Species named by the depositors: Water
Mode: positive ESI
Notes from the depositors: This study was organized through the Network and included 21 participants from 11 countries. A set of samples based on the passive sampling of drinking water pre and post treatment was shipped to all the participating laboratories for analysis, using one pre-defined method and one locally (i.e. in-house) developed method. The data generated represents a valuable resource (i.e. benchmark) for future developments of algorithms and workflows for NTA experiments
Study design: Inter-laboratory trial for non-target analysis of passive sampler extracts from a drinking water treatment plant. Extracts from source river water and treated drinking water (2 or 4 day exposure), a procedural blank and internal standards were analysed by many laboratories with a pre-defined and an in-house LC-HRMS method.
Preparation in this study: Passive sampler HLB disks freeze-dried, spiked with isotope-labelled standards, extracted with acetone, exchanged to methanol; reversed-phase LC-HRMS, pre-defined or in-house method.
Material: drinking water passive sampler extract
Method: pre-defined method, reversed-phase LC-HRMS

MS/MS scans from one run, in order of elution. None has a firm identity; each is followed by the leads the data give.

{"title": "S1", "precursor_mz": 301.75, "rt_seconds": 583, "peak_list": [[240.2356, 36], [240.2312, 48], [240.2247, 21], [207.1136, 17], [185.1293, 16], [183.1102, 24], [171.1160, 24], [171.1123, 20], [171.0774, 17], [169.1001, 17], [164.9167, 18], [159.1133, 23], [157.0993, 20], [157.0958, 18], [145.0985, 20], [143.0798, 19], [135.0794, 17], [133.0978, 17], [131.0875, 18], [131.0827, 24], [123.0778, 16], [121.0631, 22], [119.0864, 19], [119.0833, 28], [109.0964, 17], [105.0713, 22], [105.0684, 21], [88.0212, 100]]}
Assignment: Unknown.

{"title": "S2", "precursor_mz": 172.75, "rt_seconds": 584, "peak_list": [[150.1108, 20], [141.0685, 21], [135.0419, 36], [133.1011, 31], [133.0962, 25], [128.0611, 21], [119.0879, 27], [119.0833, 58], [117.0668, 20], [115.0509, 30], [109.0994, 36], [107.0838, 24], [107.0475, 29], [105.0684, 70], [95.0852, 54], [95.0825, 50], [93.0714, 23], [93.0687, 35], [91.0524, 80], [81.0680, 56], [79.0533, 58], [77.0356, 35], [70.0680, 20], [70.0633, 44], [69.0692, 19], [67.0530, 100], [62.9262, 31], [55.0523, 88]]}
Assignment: No annotation.

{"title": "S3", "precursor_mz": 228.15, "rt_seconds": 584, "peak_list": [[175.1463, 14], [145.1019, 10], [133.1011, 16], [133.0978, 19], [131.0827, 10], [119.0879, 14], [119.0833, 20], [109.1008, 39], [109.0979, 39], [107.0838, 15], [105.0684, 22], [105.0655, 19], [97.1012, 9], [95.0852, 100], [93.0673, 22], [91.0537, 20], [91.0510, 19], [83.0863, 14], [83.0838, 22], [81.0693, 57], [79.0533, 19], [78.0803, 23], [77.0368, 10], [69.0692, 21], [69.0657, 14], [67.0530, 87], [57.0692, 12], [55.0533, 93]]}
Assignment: Small ions: 133.1011 C10H13+, 109.1008 C8H13+, 97.1012 C7H13+, 95.0852 C7H11+.

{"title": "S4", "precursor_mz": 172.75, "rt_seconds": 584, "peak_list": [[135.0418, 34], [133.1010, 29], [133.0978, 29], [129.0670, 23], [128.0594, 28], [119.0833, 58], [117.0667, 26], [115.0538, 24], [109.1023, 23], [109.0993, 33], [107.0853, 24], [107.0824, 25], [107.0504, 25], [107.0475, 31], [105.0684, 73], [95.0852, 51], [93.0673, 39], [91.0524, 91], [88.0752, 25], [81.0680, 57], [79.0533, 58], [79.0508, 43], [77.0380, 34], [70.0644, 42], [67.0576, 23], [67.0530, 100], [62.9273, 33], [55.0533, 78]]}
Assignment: No confident match or formula.

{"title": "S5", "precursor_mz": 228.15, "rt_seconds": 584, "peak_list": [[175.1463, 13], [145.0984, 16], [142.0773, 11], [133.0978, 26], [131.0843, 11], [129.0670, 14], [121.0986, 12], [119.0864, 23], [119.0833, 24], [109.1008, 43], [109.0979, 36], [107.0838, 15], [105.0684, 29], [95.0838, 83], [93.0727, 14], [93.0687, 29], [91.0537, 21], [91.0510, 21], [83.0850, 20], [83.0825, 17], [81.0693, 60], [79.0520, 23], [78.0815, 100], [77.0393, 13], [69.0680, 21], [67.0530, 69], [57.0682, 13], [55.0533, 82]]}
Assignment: Small ions: 109.1008 C8H13+.

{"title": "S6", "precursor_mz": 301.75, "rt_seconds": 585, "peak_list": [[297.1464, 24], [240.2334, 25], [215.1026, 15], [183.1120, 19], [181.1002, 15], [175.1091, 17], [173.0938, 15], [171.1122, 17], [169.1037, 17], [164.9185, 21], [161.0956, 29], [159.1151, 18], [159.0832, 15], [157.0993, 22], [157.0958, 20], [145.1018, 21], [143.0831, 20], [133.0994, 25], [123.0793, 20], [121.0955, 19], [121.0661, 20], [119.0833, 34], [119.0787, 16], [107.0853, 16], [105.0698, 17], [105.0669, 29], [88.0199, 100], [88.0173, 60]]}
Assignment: No confident match or formula.

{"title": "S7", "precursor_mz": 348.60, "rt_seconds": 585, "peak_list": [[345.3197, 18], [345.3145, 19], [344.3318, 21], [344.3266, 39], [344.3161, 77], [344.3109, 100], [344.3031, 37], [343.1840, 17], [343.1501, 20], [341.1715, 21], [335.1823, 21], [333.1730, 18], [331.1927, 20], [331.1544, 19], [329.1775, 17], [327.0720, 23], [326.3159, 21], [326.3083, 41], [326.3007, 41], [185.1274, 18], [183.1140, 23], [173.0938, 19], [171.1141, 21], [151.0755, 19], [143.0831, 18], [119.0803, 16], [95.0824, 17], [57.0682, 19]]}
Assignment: No annotation.

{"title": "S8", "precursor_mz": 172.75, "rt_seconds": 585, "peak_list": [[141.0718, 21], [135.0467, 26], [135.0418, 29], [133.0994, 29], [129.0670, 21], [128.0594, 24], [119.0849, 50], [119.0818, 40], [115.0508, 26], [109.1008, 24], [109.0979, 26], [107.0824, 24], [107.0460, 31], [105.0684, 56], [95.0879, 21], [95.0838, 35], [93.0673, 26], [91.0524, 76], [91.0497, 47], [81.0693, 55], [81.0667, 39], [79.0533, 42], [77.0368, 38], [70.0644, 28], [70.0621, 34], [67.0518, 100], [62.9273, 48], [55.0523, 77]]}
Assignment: No annotation.

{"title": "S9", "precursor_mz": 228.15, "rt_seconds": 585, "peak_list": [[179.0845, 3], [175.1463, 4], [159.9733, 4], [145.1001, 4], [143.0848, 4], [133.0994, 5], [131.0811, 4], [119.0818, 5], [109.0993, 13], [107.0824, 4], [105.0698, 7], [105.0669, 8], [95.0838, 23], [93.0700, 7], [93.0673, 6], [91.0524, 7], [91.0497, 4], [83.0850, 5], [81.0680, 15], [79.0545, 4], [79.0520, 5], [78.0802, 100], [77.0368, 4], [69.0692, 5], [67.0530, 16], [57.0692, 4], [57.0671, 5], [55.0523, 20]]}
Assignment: Small ions: 105.0698 C8H9+, 93.0700 C7H9+.

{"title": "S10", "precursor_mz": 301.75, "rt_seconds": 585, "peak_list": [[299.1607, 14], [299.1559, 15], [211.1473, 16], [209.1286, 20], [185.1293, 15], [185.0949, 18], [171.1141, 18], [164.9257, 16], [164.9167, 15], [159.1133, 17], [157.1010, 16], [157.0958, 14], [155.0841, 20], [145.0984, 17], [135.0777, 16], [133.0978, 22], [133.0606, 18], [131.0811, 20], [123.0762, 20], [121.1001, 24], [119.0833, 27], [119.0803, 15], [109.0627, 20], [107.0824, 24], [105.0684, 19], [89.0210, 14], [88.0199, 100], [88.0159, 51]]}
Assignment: Unknown.

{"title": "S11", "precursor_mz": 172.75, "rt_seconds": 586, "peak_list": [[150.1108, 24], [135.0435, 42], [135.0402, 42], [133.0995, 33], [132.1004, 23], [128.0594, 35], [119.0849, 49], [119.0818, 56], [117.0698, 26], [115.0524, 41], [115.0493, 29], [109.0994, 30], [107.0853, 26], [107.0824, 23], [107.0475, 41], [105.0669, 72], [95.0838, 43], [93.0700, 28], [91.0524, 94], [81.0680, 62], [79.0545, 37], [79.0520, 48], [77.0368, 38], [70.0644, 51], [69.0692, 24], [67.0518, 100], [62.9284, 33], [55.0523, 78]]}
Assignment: Not annotated.

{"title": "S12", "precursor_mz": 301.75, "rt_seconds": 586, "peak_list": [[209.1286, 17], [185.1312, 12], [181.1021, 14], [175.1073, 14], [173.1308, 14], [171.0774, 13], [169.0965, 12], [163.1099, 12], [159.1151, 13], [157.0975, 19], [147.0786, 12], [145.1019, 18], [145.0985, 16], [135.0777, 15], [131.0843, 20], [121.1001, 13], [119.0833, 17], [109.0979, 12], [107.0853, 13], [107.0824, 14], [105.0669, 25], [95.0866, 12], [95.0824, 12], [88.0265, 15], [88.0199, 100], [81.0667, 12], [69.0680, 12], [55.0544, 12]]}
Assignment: Small ions: 55.0544 C4H7+.

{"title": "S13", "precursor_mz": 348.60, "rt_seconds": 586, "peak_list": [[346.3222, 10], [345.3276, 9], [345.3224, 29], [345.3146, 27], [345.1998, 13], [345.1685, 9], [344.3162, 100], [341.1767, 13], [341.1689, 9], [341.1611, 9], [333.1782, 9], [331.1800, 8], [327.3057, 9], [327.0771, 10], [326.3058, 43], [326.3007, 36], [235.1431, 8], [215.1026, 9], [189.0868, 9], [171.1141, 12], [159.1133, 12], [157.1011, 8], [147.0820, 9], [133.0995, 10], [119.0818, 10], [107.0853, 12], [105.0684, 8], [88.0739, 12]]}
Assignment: Small ions: 119.0818 C4H11N2O2+, 107.0853 C8H11+.

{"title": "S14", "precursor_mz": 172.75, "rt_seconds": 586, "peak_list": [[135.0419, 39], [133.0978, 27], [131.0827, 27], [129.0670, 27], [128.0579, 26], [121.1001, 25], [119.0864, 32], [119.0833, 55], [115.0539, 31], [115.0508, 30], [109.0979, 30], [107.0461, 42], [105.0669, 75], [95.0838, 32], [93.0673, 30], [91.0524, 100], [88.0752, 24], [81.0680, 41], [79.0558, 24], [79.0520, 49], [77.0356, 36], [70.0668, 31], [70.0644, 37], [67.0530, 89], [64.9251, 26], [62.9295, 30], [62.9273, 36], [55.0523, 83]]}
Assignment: No confident match or formula.

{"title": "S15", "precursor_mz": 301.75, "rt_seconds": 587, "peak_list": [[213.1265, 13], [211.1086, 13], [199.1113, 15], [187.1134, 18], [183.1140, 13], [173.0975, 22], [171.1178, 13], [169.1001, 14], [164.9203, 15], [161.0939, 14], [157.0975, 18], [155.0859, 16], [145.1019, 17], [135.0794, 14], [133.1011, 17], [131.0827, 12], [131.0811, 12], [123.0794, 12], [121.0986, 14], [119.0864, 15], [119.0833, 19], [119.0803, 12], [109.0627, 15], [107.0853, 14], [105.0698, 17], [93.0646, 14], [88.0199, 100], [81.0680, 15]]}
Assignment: Unassigned.

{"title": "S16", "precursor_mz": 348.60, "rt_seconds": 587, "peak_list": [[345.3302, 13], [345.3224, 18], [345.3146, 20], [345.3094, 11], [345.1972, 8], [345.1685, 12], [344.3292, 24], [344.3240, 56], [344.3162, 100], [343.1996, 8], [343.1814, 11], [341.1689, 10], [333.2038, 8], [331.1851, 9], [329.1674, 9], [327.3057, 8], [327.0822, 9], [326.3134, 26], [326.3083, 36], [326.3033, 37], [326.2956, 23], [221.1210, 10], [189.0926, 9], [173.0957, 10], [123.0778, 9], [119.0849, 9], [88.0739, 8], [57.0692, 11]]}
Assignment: No annotation.

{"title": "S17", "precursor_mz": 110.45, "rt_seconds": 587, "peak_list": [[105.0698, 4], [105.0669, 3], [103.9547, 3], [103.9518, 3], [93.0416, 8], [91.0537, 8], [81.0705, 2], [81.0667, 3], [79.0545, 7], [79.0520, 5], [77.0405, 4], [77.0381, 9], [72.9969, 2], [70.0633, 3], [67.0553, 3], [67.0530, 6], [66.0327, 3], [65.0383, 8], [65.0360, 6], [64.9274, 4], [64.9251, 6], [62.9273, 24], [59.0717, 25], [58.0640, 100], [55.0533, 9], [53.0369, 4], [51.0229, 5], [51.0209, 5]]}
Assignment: No confident match or formula.

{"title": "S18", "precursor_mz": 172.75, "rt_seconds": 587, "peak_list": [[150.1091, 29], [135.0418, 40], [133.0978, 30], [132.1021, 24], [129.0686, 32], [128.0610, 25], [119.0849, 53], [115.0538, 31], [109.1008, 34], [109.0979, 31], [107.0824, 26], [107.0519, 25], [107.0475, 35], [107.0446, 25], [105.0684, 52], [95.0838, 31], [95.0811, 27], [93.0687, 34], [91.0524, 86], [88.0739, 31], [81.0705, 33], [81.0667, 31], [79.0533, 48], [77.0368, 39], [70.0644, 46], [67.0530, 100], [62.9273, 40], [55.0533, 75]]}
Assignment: No annotation.

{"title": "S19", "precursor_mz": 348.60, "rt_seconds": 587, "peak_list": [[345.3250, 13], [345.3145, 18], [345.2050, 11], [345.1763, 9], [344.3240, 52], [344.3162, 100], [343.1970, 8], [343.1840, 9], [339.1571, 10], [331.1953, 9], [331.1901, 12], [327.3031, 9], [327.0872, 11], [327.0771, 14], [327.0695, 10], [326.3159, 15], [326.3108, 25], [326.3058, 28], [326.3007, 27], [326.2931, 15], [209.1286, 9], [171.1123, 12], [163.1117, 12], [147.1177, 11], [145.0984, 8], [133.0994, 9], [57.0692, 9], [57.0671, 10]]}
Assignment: No confident match or formula.
